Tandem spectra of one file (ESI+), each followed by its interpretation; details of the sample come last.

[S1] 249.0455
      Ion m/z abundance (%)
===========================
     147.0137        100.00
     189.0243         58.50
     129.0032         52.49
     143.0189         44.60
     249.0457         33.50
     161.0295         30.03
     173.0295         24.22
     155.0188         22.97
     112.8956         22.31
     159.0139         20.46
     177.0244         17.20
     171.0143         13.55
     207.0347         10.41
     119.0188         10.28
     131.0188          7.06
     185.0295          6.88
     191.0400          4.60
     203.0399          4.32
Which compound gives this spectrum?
Mass differences fit C2H2O to 207.0347, C2H4O2 to 189.0243. Formula: undetermined. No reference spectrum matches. It comes off at 20 s.

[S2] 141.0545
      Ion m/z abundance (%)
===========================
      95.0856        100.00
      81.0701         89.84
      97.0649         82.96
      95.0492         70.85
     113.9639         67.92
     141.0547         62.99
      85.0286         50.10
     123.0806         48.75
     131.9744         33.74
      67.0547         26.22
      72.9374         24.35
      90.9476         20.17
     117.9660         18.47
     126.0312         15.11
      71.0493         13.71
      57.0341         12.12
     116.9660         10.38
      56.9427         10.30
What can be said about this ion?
C7H9O3+; most likely C7H8O3 as [M+H]+. No structure assigned. It comes off at 85 s.
Peak assignments: 141.0547 = C7H9O3+ precursor; 126.0312 = C6H6O3+•; 97.0649 = C6H9O+ (loss of CO2); 95.0492 = C6H7O+ (loss of CH2O2); 85.0286 = C4H5O2+ (loss of C3H4O); 71.0493 = C4H7O+ (loss of C3H2O2); 67.0547 = C5H7+ (loss of C2H2O3); 57.0341 = C3H5O+ (loss of C4H4O2)

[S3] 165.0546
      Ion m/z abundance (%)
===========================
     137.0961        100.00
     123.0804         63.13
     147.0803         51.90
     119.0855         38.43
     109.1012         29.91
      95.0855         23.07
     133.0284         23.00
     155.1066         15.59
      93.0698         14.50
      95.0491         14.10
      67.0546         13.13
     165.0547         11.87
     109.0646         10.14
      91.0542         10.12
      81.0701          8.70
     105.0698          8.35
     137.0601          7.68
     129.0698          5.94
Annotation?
Tentative composition C9H9O3+. Much of the strong signal is not assigned to this ion. It comes off at 81 s.

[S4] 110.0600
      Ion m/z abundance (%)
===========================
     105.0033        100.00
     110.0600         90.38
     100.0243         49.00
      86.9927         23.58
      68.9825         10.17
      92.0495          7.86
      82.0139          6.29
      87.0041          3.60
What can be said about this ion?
Ion formula C6H8NO+; adduct and structure open. This scan alone may not settle the call. Much of the strong signal is not assigned to this ion. It comes off at 23 s.

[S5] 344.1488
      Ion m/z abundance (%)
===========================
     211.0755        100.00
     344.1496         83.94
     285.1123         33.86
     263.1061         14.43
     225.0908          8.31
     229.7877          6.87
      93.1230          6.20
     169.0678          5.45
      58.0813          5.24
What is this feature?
Tentative composition C19H22NO5+. It comes off at 104 s.
Peak assignments: 344.1496 = C19H22NO5+ precursor; 285.1123 = C17H17O4+ (loss of C2H5NO); 263.1061 = C18H15O2+ (loss of CH7NO3); 225.0908 = C15H13O2+ (loss of C4H9NO3); 211.0755 = C14H11O2+ (loss of C5H11NO3)

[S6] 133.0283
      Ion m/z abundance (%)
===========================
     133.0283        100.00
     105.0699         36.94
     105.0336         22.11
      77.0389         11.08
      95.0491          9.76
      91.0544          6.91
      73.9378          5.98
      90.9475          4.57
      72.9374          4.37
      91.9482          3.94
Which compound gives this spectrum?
Ion formula C8H5O2+; adduct and structure open. It comes off at 82 s.

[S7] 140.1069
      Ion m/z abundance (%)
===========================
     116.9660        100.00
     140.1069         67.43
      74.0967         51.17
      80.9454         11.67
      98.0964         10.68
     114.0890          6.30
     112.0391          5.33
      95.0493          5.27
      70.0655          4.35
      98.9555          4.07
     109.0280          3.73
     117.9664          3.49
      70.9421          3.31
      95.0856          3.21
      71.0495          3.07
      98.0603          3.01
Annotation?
Ion formula C8H14NO+; adduct and structure open. This ion alone may not settle the call. It comes off at 90 s.

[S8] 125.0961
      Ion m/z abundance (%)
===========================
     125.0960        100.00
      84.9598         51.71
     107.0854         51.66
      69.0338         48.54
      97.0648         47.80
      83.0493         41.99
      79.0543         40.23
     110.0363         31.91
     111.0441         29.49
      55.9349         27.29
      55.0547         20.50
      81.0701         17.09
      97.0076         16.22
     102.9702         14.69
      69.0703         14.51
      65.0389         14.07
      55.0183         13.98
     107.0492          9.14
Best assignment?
C8H13O+; most likely C8H12O as [M+H]+. No structure assigned. It comes off at 44 s.
Peak assignments: 125.0960 = C8H13O+ precursor; 107.0854 = C8H11+ (loss of H2O); 97.0648 = C6H9O+ (loss of C2H4); 83.0493 = C5H7O+ (loss of C3H6); 81.0701 = C6H9+ (loss of C2H4O); 79.0543 = C6H7+ (loss of C2H6O); 69.0703 = C5H9+ (loss of C3H4O); 69.0338 = C4H5O+ (loss of C4H8); 65.0389 = C5H5+ (loss of C3H8O); 55.0547 = C4H7+ (loss of C4H6O); 55.0183 = C3H3O+ (loss of C5H10)

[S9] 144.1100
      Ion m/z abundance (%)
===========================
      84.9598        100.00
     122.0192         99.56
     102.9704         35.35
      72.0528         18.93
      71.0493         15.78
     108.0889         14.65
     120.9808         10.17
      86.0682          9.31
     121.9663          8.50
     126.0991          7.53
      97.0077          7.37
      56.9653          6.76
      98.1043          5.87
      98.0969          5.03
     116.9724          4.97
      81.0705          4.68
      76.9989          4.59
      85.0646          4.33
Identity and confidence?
Tentative composition C8H15O2+. The selected precursor is its M+1 isotope peak. It comes off at 60 s.

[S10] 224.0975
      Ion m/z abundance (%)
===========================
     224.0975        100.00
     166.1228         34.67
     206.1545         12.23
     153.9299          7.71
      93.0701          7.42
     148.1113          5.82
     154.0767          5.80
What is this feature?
Formula: undetermined. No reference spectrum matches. It comes off at 76 s.

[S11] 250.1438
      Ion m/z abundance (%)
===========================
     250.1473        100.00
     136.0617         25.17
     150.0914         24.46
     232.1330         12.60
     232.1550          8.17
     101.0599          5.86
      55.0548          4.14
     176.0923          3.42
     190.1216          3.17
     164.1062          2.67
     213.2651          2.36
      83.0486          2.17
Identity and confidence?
Mass differences fit H2O to 232.1330, C2H4O2 to 190.1216. Fragments with one fitting formula: 150.0914 C9H12NO+, 101.0599 C5H9O2+, 83.0486 C5H7O+. Formula: undetermined. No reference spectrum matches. It comes off at 32 s.

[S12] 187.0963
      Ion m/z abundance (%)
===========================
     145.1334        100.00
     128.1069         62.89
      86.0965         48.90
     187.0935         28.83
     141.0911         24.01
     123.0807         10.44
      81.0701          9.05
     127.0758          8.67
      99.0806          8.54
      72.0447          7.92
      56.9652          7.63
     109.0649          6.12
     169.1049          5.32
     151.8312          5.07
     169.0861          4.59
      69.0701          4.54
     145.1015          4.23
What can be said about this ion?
Mass differences fit CH2O2 to 141.0911, CH2O2 + H2O to 123.0807. Fragments with one fitting formula: 141.0911 C8H13O2+, 127.0758 C7H11O2+, 123.0807 C8H11O+, 109.0649 C7H9O+, 99.0806 C6H11O+, 81.0701 C6H9+. Formula: undetermined. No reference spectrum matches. It comes off at 39 s.

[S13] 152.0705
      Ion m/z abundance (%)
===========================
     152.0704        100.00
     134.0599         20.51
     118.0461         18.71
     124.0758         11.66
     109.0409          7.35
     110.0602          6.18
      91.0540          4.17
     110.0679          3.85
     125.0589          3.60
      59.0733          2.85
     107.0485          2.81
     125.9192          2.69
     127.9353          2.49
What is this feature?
C8H10NO2+; most likely C8H9NO2 as [M+H]+. No structure assigned. It comes off at 47 s.
Peak assignments: 152.0704 = C8H10NO2+ precursor; 134.0599 = C8H8NO+ (loss of H2O); 125.0589 = C7H9O2+ (loss of HCN); 124.0758 = C7H10NO+ (loss of CO); 110.0602 = C6H8NO+ (loss of C2H2O); 107.0485 = C7H7O+ (loss of CH3NO); 91.0540 = C7H7+ (loss of CH3NO2)
Structure candidates for C8H9NO2 [M+H]+, most likely first: 0.26 Acetaminophen, CC(=O)Nc1ccc(O)cc1; 0.06 1-(5-amino-2-hydroxyphenyl)ethanone, CC(=O)c1cc(N)ccc1O; 0.68 something else

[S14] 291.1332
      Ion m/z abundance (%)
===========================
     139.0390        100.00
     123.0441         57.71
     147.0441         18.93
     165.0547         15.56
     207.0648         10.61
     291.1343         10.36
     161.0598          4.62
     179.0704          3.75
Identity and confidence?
Tentative composition C15H19N2O4+. This scan alone may not settle the call. It comes off at 85 s.
Peak assignments: 291.1343 = C15H19N2O4+ precursor; 207.0648 = C11H11O4+ (loss of C4H8N2); 165.0547 = C9H9O3+ (loss of C6H10N2O); 161.0598 = C10H9O2+ (loss of C5H10N2O2); 147.0441 = C9H7O2+ (loss of C6H12N2O2); 139.0390 = C7H7O3+ (loss of C8H12N2O); 123.0441 = C7H7O2+ (loss of C8H12N2O2)

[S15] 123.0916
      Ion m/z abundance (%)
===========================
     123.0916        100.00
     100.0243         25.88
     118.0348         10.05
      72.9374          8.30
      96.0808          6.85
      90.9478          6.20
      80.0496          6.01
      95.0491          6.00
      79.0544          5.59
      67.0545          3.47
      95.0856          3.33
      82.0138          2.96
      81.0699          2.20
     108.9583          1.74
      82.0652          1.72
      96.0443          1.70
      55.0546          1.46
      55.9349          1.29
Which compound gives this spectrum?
Ion formula C7H11N2+; adduct and structure open. This scan alone may not settle the call. It comes off at 24 s.

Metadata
Source given for the study: environmental samples
Mass spectrometer: Q Exactive
Study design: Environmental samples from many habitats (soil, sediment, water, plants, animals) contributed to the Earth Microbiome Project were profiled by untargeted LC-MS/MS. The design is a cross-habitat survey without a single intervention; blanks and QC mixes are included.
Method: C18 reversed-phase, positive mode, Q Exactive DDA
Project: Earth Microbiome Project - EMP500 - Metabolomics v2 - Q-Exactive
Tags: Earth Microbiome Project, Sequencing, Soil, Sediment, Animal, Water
